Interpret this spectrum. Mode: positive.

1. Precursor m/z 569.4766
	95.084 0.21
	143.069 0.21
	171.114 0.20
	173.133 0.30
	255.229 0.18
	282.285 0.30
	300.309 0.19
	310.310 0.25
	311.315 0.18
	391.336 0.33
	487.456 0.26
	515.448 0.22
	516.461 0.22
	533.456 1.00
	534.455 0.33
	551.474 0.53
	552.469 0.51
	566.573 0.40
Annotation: Tentative composition C34H65O6+. Observed at 5.7 min.

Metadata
Source: Homo sapiens
Instrument: maXis
Study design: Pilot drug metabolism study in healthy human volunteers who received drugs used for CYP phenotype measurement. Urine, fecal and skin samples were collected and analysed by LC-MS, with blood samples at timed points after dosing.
Project: DrugMetabolism
